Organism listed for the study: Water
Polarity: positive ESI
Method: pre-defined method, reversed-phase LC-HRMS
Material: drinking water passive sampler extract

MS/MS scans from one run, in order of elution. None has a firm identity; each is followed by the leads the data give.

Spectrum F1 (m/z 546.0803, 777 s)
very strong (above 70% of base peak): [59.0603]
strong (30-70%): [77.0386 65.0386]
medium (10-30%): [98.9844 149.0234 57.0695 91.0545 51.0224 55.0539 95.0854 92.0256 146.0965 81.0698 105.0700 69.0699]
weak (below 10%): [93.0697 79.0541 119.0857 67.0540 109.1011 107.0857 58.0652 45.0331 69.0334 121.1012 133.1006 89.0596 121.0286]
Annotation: By mass alone: 146.0965 C10H12N+, 121.1012 C9H13+, 119.0857 C9H11+, 109.1011 C8H13+, 107.0857 C8H11+, 105.0700 C8H9+, 95.0854 C7H11+, 93.0697 C7H9+, 91.0545 C7H7+, 89.0596 C4H9O2+, 81.0698 C6H9+, 79.0541 C6H7+, 77.0386 C6H5+, 69.0699 C5H9+, 69.0334 C4H5O+, 67.0540 C5H7+, 65.0386 C5H5+, 59.0603 C2H7N2+, 58.0652 C3H8N+, 57.0695 C4H9+, 55.0539 C4H7+, 45.0331 C2H5O+.

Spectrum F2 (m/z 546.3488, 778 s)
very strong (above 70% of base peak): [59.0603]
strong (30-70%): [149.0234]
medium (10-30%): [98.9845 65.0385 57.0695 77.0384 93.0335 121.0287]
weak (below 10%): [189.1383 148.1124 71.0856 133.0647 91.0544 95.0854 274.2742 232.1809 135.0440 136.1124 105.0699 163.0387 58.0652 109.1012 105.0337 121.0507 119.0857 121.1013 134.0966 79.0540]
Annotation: By mass alone: 148.1124 C10H14N+, 136.1124 C9H14N+, 119.0857 C9H11+, 109.1012 C8H13+, 105.0699 C8H9+, 95.0854 C7H11+, 93.0335 C6H5O+, 91.0544 C7H7+, 77.0384 C6H5+, 71.0856 C5H11+, 65.0385 C5H5+, 59.0603 C2H7N2+, 58.0652 C3H8N+, 57.0695 C4H9+.

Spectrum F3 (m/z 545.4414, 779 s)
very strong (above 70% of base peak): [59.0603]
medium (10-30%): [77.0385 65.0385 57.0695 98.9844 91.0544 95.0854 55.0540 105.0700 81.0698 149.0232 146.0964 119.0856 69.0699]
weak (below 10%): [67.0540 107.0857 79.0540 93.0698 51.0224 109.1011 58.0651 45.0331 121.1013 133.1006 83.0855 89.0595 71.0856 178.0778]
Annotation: By mass alone: 149.0232 C8H5O3+, 146.0964 C10H12N+, 121.1013 C9H13+, 119.0856 C9H11+, 109.1011 C8H13+, 107.0857 C8H11+, 105.0700 C8H9+, 95.0854 C7H11+, 93.0698 C7H9+, 91.0544 C7H7+, 89.0595 C4H9O2+, 83.0855 C6H11+, 81.0698 C6H9+, 79.0540 C6H7+, 77.0385 C6H5+, 71.0856 C5H11+, 69.0699 C5H9+, 67.0540 C5H7+, 65.0385 C5H5+, 59.0603 C2H7N2+, 58.0651 C3H8N+, 57.0695 C4H9+, 55.0540 C4H7+, 45.0331 C2H5O+.

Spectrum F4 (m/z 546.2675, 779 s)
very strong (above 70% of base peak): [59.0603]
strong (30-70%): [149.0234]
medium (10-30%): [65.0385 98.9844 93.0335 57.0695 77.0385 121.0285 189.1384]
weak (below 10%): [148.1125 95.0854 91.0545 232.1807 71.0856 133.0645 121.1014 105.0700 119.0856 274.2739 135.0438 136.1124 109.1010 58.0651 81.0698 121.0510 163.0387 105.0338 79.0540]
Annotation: By mass alone: 148.1125 C10H14N+, 136.1124 C9H14N+, 133.0645 C9H9O+, 121.1014 C9H13+, 119.0856 C9H11+, 109.1010 C8H13+, 105.0700 C8H9+, 95.0854 C7H11+, 93.0335 C6H5O+, 91.0545 C7H7+, 81.0698 C6H9+, 77.0385 C6H5+, 71.0856 C5H11+, 65.0385 C5H5+, 59.0603 C2H7N2+, 58.0651 C3H8N+, 57.0695 C4H9+.

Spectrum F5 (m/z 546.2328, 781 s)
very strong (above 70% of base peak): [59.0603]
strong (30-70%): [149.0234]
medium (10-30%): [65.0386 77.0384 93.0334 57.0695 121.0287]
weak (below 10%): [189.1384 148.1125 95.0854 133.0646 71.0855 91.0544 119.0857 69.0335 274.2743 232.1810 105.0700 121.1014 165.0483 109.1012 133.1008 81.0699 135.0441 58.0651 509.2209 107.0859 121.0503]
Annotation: By mass alone: 148.1125 C10H14N+, 133.1008 C10H13+, 133.0646 C9H9O+, 121.1014 C9H13+, 119.0857 C9H11+, 109.1012 C8H13+, 107.0859 C8H11+, 105.0700 C8H9+, 95.0854 C7H11+, 93.0334 C6H5O+, 91.0544 C7H7+, 81.0699 C6H9+, 77.0384 C6H5+, 71.0855 C5H11+, 69.0335 C4H5O+, 65.0386 C5H5+, 59.0603 C2H7N2+, 58.0651 C3H8N+, 57.0695 C4H9+.

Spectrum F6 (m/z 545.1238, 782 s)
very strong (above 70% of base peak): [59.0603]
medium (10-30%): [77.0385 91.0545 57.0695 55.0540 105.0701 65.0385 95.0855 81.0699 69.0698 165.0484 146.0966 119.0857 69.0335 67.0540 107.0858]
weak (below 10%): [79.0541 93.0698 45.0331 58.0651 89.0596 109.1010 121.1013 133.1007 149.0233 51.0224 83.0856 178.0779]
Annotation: By mass alone: 146.0966 C10H12N+, 121.1013 C9H13+, 119.0857 C9H11+, 109.1010 C8H13+, 107.0858 C8H11+, 105.0701 C8H9+, 95.0855 C7H11+, 93.0698 C7H9+, 91.0545 C7H7+, 89.0596 C4H9O2+, 83.0856 C6H11+, 81.0699 C6H9+, 79.0541 C6H7+, 77.0385 C6H5+, 69.0698 C5H9+, 69.0335 C4H5O+, 67.0540 C5H7+, 65.0385 C5H5+, 59.0603 C2H7N2+, 58.0651 C3H8N+, 57.0695 C4H9+, 55.0540 C4H7+, 45.0331 C2H5O+. Ranked ion formulas (unconfirmed): C21H25N2O15+, score 0.39.

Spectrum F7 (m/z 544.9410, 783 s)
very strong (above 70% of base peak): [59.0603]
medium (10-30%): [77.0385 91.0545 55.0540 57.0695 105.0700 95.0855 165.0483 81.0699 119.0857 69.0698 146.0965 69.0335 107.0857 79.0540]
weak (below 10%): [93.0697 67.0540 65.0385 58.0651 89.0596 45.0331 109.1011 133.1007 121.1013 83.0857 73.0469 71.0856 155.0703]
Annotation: By mass alone: 155.0703 C8H11O3+, 146.0965 C10H12N+, 121.1013 C9H13+, 119.0857 C9H11+, 109.1011 C8H13+, 107.0857 C8H11+, 105.0700 C8H9+, 95.0855 C7H11+, 93.0697 C7H9+, 91.0545 C7H7+, 89.0596 C4H9O2+, 83.0857 C6H11+, 81.0699 C6H9+, 79.0540 C6H7+, 77.0385 C6H5+, 71.0856 C5H11+, 69.0698 C5H9+, 69.0335 C4H5O+, 67.0540 C5H7+, 65.0385 C5H5+, 59.0603 C2H7N2+, 58.0651 C3H8N+, 57.0695 C4H9+, 55.0540 C4H7+, 45.0331 C2H5O+.

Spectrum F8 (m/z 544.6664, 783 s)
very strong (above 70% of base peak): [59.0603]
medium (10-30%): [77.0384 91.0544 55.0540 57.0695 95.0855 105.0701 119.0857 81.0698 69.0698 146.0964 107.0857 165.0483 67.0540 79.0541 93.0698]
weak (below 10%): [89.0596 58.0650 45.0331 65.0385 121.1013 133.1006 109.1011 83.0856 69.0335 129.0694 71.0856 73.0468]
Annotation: By mass alone: 146.0964 C10H12N+, 121.1013 C9H13+, 119.0857 C9H11+, 109.1011 C8H13+, 107.0857 C8H11+, 105.0701 C8H9+, 95.0855 C7H11+, 93.0698 C7H9+, 91.0544 C7H7+, 89.0596 C4H9O2+, 83.0856 C6H11+, 81.0698 C6H9+, 79.0541 C6H7+, 77.0384 C6H5+, 71.0856 C5H11+, 69.0698 C5H9+, 69.0335 C4H5O+, 67.0540 C5H7+, 65.0385 C5H5+, 59.0603 C2H7N2+, 58.0650 C3H8N+, 57.0695 C4H9+, 55.0540 C4H7+, 45.0331 C2H5O+.

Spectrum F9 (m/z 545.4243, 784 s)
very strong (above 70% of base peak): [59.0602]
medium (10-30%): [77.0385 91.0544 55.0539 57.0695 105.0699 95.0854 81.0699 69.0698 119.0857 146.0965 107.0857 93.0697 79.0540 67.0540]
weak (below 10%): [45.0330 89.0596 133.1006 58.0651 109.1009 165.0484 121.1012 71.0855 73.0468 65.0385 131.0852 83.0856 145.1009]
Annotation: By mass alone: 146.0965 C10H12N+, 145.1009 C11H13+, 131.0852 C10H11+, 121.1012 C9H13+, 119.0857 C9H11+, 109.1009 C8H13+, 107.0857 C8H11+, 105.0699 C8H9+, 95.0854 C7H11+, 93.0697 C7H9+, 91.0544 C7H7+, 89.0596 C4H9O2+, 83.0856 C6H11+, 81.0699 C6H9+, 79.0540 C6H7+, 77.0385 C6H5+, 71.0855 C5H11+, 69.0698 C5H9+, 67.0540 C5H7+, 65.0385 C5H5+, 59.0602 C2H7N2+, 58.0651 C3H8N+, 57.0695 C4H9+, 55.0539 C4H7+.

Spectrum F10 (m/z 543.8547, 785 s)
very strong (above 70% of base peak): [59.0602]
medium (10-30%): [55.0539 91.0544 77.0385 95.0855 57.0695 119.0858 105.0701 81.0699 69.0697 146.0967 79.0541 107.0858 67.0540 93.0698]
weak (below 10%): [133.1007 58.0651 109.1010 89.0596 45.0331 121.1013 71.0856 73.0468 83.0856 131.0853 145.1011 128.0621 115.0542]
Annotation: By mass alone: 146.0967 C10H12N+, 145.1011 C11H13+, 131.0853 C10H11+, 121.1013 C9H13+, 119.0858 C9H11+, 115.0542 C9H7+, 109.1010 C8H13+, 107.0858 C8H11+, 105.0701 C8H9+, 95.0855 C7H11+, 93.0698 C7H9+, 91.0544 C7H7+, 89.0596 C4H9O2+, 83.0856 C6H11+, 81.0699 C6H9+, 79.0541 C6H7+, 77.0385 C6H5+, 71.0856 C5H11+, 69.0697 C5H9+, 67.0540 C5H7+, 59.0602 C2H7N2+, 58.0651 C3H8N+, 57.0695 C4H9+, 55.0539 C4H7+, 45.0331 C2H5O+.

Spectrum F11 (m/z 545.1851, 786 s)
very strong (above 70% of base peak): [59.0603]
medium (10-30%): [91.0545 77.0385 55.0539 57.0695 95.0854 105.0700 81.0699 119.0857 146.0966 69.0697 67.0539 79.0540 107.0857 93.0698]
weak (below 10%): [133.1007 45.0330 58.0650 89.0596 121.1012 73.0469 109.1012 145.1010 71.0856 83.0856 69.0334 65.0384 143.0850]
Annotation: By mass alone: 146.0966 C10H12N+, 145.1010 C11H13+, 121.1012 C9H13+, 119.0857 C9H11+, 109.1012 C8H13+, 107.0857 C8H11+, 105.0700 C8H9+, 95.0854 C7H11+, 93.0698 C7H9+, 91.0545 C7H7+, 89.0596 C4H9O2+, 83.0856 C6H11+, 81.0699 C6H9+, 79.0540 C6H7+, 77.0385 C6H5+, 71.0856 C5H11+, 69.0697 C5H9+, 69.0334 C4H5O+, 67.0539 C5H7+, 65.0384 C5H5+, 59.0603 C2H7N2+, 58.0650 C3H8N+, 57.0695 C4H9+, 55.0539 C4H7+.

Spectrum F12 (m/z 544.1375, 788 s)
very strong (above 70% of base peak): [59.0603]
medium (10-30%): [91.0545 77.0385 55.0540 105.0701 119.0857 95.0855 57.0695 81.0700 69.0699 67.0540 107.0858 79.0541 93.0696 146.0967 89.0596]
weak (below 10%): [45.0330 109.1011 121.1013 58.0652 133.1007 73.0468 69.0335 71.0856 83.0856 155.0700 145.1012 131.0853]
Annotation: By mass alone: 155.0700 C8H11O3+, 146.0967 C10H12N+, 145.1012 C11H13+, 131.0853 C10H11+, 121.1013 C9H13+, 119.0857 C9H11+, 109.1011 C8H13+, 107.0858 C8H11+, 105.0701 C8H9+, 95.0855 C7H11+, 93.0696 C7H9+, 91.0545 C7H7+, 89.0596 C4H9O2+, 83.0856 C6H11+, 81.0700 C6H9+, 79.0541 C6H7+, 77.0385 C6H5+, 71.0856 C5H11+, 69.0699 C5H9+, 69.0335 C4H5O+, 67.0540 C5H7+, 59.0603 C2H7N2+, 58.0652 C3H8N+, 57.0695 C4H9+, 55.0540 C4H7+. Ranked ion formulas (unconfirmed): C25H26N3O9S+, score 0.10.

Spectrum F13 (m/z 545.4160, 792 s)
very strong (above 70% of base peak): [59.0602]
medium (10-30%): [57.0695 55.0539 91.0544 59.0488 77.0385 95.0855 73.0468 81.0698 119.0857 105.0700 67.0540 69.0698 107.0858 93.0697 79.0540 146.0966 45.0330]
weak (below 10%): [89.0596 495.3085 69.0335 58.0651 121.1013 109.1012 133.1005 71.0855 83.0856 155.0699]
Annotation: By mass alone: 155.0699 C8H11O3+, 146.0966 C10H12N+, 121.1013 C9H13+, 119.0857 C9H11+, 109.1012 C8H13+, 107.0858 C8H11+, 105.0700 C8H9+, 95.0855 C7H11+, 93.0697 C7H9+, 91.0544 C7H7+, 89.0596 C4H9O2+, 83.0856 C6H11+, 81.0698 C6H9+, 79.0540 C6H7+, 77.0385 C6H5+, 71.0855 C5H11+, 69.0698 C5H9+, 69.0335 C4H5O+, 67.0540 C5H7+, 59.0602 C2H7N2+, 59.0488 C3H7O+, 58.0651 C3H8N+, 57.0695 C4H9+, 55.0539 C4H7+. Ranked ion formulas (unconfirmed): C29H57N2O7+, score 0.35.

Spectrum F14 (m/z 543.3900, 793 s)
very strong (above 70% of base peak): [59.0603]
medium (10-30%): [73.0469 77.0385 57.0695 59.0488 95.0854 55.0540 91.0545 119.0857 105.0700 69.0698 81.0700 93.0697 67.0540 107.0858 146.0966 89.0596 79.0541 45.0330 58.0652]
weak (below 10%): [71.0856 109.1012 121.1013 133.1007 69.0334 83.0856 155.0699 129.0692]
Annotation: By mass alone: 155.0699 C8H11O3+, 146.0966 C10H12N+, 121.1013 C9H13+, 119.0857 C9H11+, 109.1012 C8H13+, 107.0858 C8H11+, 105.0700 C8H9+, 95.0854 C7H11+, 93.0697 C7H9+, 91.0545 C7H7+, 89.0596 C4H9O2+, 83.0856 C6H11+, 81.0700 C6H9+, 79.0541 C6H7+, 77.0385 C6H5+, 71.0856 C5H11+, 69.0698 C5H9+, 69.0334 C4H5O+, 67.0540 C5H7+, 59.0603 C2H7N2+, 59.0488 C3H7O+, 58.0652 C3H8N+, 57.0695 C4H9+, 55.0540 C4H7+. Ranked ion formulas (unconfirmed): C31H51N4O4+, score 0.16.

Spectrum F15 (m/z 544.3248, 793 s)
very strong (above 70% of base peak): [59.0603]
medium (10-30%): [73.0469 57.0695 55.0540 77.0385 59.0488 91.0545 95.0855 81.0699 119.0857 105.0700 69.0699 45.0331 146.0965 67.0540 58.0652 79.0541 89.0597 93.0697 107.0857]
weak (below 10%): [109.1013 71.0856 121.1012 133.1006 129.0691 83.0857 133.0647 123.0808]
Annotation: By mass alone: 146.0965 C10H12N+, 123.0808 C8H11O+, 121.1012 C9H13+, 119.0857 C9H11+, 109.1013 C8H13+, 107.0857 C8H11+, 105.0700 C8H9+, 95.0855 C7H11+, 93.0697 C7H9+, 91.0545 C7H7+, 89.0597 C4H9O2+, 83.0857 C6H11+, 81.0699 C6H9+, 79.0541 C6H7+, 77.0385 C6H5+, 71.0856 C5H11+, 69.0699 C5H9+, 67.0540 C5H7+, 59.0603 C2H7N2+, 59.0488 C3H7O+, 58.0652 C3H8N+, 57.0695 C4H9+, 55.0540 C4H7+, 45.0331 C2H5O+.

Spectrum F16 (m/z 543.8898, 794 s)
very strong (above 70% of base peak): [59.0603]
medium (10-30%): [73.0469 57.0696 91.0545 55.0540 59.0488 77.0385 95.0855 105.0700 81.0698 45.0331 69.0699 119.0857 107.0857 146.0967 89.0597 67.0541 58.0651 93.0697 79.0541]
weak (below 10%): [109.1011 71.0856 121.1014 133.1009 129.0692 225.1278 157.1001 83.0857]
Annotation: By mass alone: 146.0967 C10H12N+, 133.1009 C10H13+, 121.1014 C9H13+, 119.0857 C9H11+, 109.1011 C8H13+, 107.0857 C8H11+, 105.0700 C8H9+, 95.0855 C7H11+, 93.0697 C7H9+, 91.0545 C7H7+, 89.0597 C4H9O2+, 83.0857 C6H11+, 81.0698 C6H9+, 79.0541 C6H7+, 77.0385 C6H5+, 71.0856 C5H11+, 69.0699 C5H9+, 67.0541 C5H7+, 59.0603 C2H7N2+, 59.0488 C3H7O+, 58.0651 C3H8N+, 57.0696 C4H9+, 55.0540 C4H7+, 45.0331 C2H5O+.

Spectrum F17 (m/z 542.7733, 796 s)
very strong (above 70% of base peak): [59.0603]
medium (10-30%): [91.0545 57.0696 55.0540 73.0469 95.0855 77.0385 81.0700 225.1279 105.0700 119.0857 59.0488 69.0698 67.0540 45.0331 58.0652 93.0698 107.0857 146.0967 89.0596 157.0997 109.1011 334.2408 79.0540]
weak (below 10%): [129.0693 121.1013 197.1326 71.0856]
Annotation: By mass alone: 146.0967 C10H12N+, 121.1013 C9H13+, 119.0857 C9H11+, 109.1011 C8H13+, 107.0857 C8H11+, 105.0700 C8H9+, 95.0855 C7H11+, 93.0698 C7H9+, 91.0545 C7H7+, 89.0596 C4H9O2+, 81.0700 C6H9+, 79.0540 C6H7+, 77.0385 C6H5+, 71.0856 C5H11+, 69.0698 C5H9+, 67.0540 C5H7+, 59.0603 C2H7N2+, 59.0488 C3H7O+, 58.0652 C3H8N+, 57.0696 C4H9+, 55.0540 C4H7+, 45.0331 C2H5O+.

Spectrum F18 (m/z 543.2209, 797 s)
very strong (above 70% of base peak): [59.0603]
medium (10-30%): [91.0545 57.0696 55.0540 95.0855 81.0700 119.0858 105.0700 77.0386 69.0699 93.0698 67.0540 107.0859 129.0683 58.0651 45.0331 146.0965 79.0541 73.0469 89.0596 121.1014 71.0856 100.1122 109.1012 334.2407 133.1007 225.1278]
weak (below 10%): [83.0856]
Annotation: By mass alone: 146.0965 C10H12N+, 121.1014 C9H13+, 119.0858 C9H11+, 109.1012 C8H13+, 107.0859 C8H11+, 105.0700 C8H9+, 100.1122 C6H14N+, 95.0855 C7H11+, 93.0698 C7H9+, 91.0545 C7H7+, 89.0596 C4H9O2+, 83.0856 C6H11+, 81.0700 C6H9+, 79.0541 C6H7+, 77.0386 C6H5+, 71.0856 C5H11+, 69.0699 C5H9+, 67.0540 C5H7+, 59.0603 C2H7N2+, 58.0651 C3H8N+, 57.0696 C4H9+, 55.0540 C4H7+, 45.0331 C2H5O+.

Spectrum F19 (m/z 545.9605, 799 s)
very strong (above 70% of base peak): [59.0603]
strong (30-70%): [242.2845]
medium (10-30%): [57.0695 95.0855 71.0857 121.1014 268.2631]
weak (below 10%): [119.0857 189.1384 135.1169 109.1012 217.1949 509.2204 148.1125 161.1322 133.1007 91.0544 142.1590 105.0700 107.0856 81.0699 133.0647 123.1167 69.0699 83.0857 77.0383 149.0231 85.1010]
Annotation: By mass alone: 161.1322 C12H17+, 149.0231 C8H5O3+, 148.1125 C10H14N+, 142.1590 C9H20N+, 135.1169 C10H15+, 133.0647 C9H9O+, 123.1167 C9H15+, 121.1014 C9H13+, 119.0857 C9H11+, 109.1012 C8H13+, 107.0856 C8H11+, 105.0700 C8H9+, 95.0855 C7H11+, 91.0544 C7H7+, 85.1010 C6H13+, 83.0857 C6H11+, 81.0699 C6H9+, 77.0383 C6H5+, 71.0857 C5H11+, 69.0699 C5H9+, 59.0603 C2H7N2+, 57.0695 C4H9+.
